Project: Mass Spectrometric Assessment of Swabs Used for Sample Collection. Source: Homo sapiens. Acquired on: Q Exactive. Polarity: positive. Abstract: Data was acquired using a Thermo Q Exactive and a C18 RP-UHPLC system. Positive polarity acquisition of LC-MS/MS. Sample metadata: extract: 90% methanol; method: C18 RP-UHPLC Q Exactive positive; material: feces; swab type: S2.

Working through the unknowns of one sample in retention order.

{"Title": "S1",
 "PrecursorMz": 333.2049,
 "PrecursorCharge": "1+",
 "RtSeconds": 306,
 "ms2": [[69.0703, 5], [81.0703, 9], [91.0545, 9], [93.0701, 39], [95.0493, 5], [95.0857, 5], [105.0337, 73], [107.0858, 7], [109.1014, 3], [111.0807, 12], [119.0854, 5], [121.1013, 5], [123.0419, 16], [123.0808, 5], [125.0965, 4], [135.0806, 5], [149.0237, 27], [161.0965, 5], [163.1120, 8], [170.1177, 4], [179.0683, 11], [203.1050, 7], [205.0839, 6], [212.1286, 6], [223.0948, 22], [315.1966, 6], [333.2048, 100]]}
Best ion formula, uncertain: C20H29O4+. A better scan would help confirm this.
Peak assignments: 69.0703: C5H9+ | 81.0703: C6H9+ | 91.0545: C7H7+ | 93.0701: C7H9+ | 95.0493: C6H7O+ | 95.0857: C7H11+ | 105.0337: C7H5O+ | 107.0858: C8H11+ | 109.1014: C8H13+ | 111.0807: C7H11O+ | 119.0854: C9H11+ | 121.1013: C9H13+ | 123.0808: C8H11O+ | 125.0965: C8H13O+ | 135.0806: C9H11O+ | 149.0237: C8H5O3+ | 161.0965: C11H13O+ | 163.1120: C11H15O+ | 315.1966: C20H27O3+ (H2O lost) | 333.2048: C20H29O4+ precursor

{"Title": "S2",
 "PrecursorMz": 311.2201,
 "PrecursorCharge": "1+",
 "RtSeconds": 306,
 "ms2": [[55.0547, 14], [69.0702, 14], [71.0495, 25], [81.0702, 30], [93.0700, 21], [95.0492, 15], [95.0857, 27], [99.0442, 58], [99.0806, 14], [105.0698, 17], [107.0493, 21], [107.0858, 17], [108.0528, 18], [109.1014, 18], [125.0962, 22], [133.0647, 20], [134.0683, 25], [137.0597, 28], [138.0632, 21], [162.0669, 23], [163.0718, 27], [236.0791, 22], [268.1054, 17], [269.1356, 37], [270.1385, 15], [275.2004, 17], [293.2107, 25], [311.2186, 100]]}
Mass differences fit H2O to 293.2107, 2 H2O to 275.2004. Low-mass fragments fit 125.0962 C8H13O+, 109.1014 C8H13+, 107.0858 C8H11+, 107.0493 C7H7O+, 105.0698 C8H9+, 99.0806 C6H11O+, 99.0442 C5H7O2+, 95.0857 C7H11+, 95.0492 C6H7O+, 93.0700 C7H9+, 81.0702 C6H9+, 71.0495 C4H7O+, 69.0702 C5H9+, 55.0547 C4H7+.

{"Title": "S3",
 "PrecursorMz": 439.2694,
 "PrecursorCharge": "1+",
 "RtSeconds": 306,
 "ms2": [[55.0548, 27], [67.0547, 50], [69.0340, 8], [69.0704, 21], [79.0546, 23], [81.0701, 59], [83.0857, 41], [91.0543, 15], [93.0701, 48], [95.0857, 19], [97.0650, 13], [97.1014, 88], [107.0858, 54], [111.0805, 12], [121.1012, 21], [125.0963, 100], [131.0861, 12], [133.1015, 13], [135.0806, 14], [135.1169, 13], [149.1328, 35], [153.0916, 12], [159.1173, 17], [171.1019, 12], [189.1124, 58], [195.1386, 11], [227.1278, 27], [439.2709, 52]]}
Best ion formula, uncertain: C24H39O7+.
Peak assignments: 55.0548: C4H7+ | 67.0547: C5H7+ | 69.0340: C4H5O+ | 69.0704: C5H9+ | 79.0546: C6H7+ | 81.0701: C6H9+ | 83.0857: C6H11+ | 91.0543: C7H7+ | 93.0701: C7H9+ | 95.0857: C7H11+ | 97.0650: C6H9O+ | 97.1014: C7H13+ | 107.0858: C8H11+ | 111.0805: C7H11O+ | 121.1012: C9H13+ | 125.0963: C8H13O+ | 131.0861: C10H11+ | 133.1015: C10H13+ | 135.0806: C9H11O+ | 135.1169: C10H15+ | 149.1328: C11H17+ | 153.0916: C9H13O2+ | 159.1173: C12H15+ | 171.1019: C9H15O3+ | 189.1124: C9H17O4+ | 195.1386: C12H19O2+ | 227.1278: C12H19O4+ | 439.2709: C24H39O7+ precursor

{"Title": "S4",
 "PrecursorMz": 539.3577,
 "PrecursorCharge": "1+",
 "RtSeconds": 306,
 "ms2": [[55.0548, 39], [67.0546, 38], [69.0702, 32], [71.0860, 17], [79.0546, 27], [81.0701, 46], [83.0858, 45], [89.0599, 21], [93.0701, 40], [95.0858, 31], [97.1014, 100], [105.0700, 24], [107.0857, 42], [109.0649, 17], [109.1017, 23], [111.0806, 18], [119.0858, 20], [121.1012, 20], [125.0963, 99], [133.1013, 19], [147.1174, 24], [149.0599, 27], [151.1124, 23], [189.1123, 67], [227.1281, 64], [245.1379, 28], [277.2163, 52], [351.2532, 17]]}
Best ion formula, uncertain: C30H51O8+.
Peak assignments: 55.0548: C4H7+ | 67.0546: C5H7+ | 69.0702: C5H9+ | 71.0860: C5H11+ | 79.0546: C6H7+ | 81.0701: C6H9+ | 83.0858: C6H11+ | 93.0701: C7H9+ | 95.0858: C7H11+ | 97.1014: C7H13+ | 105.0700: C8H9+ | 107.0857: C8H11+ | 109.0649: C7H9O+ | 109.1017: C8H13+ | 111.0806: C7H11O+ | 119.0858: C9H11+ | 121.1012: C9H13+ | 125.0963: C8H13O+ | 133.1013: C10H13+ | 147.1174: C11H15+ | 149.0599: C9H9O2+ | 151.1124: C10H15O+ | 189.1123: C9H17O4+ | 227.1281: C12H19O4+ | 245.1379: C12H21O5+ | 277.2163: C18H29O2+ | 351.2532: C21H35O4+

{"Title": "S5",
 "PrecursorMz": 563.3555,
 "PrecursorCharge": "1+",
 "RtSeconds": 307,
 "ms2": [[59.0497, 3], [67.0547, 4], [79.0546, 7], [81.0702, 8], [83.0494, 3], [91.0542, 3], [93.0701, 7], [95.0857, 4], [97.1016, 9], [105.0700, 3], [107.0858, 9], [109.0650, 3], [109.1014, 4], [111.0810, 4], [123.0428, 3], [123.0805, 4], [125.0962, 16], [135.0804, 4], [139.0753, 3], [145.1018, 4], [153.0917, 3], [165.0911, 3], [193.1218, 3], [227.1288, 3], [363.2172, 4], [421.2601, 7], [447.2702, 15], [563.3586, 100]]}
Ion C30H52NaO8+, likely [M+Na]+ of C30H52O8; structure open. A better scan would help confirm this.
Peak assignments: 59.0497: C3H7O+ | 67.0547: C5H7+ | 79.0546: C6H7+ | 81.0702: C6H9+ | 83.0494: C5H7O+ | 91.0542: C7H7+ | 93.0701: C7H9+ | 95.0857: C7H11+ | 97.1016: C7H13+ | 105.0700: C8H9+ | 107.0858: C8H11+ | 109.0650: C7H9O+ | 109.1014: C8H13+ | 111.0810: C7H11O+ | 123.0428: C5H8NaO2+ | 123.0805: C8H11O+ | 125.0962: C8H13O+ | 135.0804: C9H11O+ | 139.0753: C8H11O2+ | 145.1018: C11H13+ | 153.0917: C9H13O2+ | 165.0911: C10H13O2+ | 193.1218: C12H17O2+ | 227.1288: C12H19O4+ | 363.2172: C21H31O5+ | 421.2601: C24H37O6+ | 563.3586: C30H52NaO8+ precursor
Candidates for C30H52O8 [M+Na]+, with the chance of each: CC(C)(O)C=CCC(C)(O)C1CCC(C)(C2CCC(C3(C)CCC(C(C)(O)CC=CC(C)(C)OO)O3)O2)O1 0.17 | not listed 0.83

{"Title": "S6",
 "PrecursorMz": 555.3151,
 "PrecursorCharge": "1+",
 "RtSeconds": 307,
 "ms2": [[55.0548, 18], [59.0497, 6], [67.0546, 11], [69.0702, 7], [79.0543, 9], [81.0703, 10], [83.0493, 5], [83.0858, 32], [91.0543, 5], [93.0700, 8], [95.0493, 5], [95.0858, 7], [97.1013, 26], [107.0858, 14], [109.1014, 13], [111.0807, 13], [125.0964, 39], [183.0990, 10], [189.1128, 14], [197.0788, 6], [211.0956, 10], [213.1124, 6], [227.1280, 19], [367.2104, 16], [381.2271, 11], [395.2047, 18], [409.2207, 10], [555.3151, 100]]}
Best ion formula, uncertain: C27H48NaO10+.
Peak assignments: 55.0548: C4H7+ | 59.0497: C3H7O+ | 67.0546: C5H7+ | 69.0702: C5H9+ | 79.0543: C6H7+ | 81.0703: C6H9+ | 83.0493: C5H7O+ | 83.0858: C6H11+ | 91.0543: C7H7+ | 93.0700: C7H9+ | 95.0493: C6H7O+ | 95.0858: C7H11+ | 97.1013: C7H13+ | 107.0858: C8H11+ | 109.1014: C8H13+ | 111.0807: C7H11O+ | 125.0964: C8H13O+ | 183.0990: C8H16NaO3+ | 189.1128: C9H17O4+ | 197.0788: C8H14NaO4+ | 213.1124: C11H17O4+ | 227.1280: C12H19O4+ | 367.2104: C18H32NaO6+ | 381.2271: C21H33O6+ | 395.2047: C19H32NaO7+ | 409.2207: C20H34NaO7+ | 555.3151: C27H48NaO10+ precursor

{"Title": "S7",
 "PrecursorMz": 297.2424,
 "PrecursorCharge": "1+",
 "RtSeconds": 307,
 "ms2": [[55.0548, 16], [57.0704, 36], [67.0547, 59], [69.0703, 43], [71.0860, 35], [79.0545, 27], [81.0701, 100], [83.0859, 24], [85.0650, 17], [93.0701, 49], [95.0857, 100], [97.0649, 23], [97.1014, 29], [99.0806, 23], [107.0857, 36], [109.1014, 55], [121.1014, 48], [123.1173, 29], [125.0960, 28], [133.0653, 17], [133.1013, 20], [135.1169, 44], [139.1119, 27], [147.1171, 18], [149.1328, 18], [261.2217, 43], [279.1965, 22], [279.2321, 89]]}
Tentatively the lipid FA 18:1;O2 (C18H34O4, [M+H-H2O]+).
Peak assignments: 55.0548: C4H7+ | 57.0704: C4H9+ | 67.0547: C5H7+ | 69.0703: C5H9+ | 71.0860: C5H11+ | 79.0545: C6H7+ | 81.0701: C6H9+ | 83.0859: C6H11+ | 85.0650: C5H9O+ | 93.0701: C7H9+ | 95.0857: C7H11+ | 97.0649: C6H9O+ | 97.1014: C7H13+ | 99.0806: C6H11O+ | 107.0857: C8H11+ | 109.1014: C8H13+ | 121.1014: C9H13+ | 123.1173: C9H15+ | 125.0960: C8H13O+ | 133.0653: C9H9O+ | 133.1013: C10H13+ | 135.1169: C10H15+ | 139.1119: C9H15O+ | 147.1171: C11H15+ | 149.1328: C11H17+ | 261.2217: C18H29O+ (2 H2O lost) | 279.2321: C18H31O2+ (H2O lost)

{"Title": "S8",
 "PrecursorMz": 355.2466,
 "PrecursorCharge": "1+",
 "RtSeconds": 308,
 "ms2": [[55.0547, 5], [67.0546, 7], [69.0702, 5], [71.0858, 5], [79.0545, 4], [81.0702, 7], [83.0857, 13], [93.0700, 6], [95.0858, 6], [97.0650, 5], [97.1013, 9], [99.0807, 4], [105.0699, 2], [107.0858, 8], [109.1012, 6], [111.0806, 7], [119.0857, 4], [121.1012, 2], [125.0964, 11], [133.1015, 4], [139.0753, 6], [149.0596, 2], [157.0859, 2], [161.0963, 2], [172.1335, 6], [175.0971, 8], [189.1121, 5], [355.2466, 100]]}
Best ion formula, uncertain: C20H35O5+. A better scan would help confirm this.
Peak assignments: 55.0547: C4H7+ | 67.0546: C5H7+ | 69.0702: C5H9+ | 71.0858: C5H11+ | 79.0545: C6H7+ | 81.0702: C6H9+ | 83.0857: C6H11+ | 93.0700: C7H9+ | 95.0858: C7H11+ | 97.0650: C6H9O+ | 97.1013: C7H13+ | 99.0807: C6H11O+ | 105.0699: C8H9+ | 107.0858: C8H11+ | 109.1012: C8H13+ | 111.0806: C7H11O+ | 119.0857: C9H11+ | 121.1012: C9H13+ | 125.0964: C8H13O+ | 133.1015: C10H13+ | 139.0753: C8H11O2+ | 149.0596: C9H9O2+ | 157.0859: C8H13O3+ | 161.0963: C11H13O+ | 175.0971: C8H15O4+ | 189.1121: C9H17O4+ | 355.2466: C20H35O5+ precursor
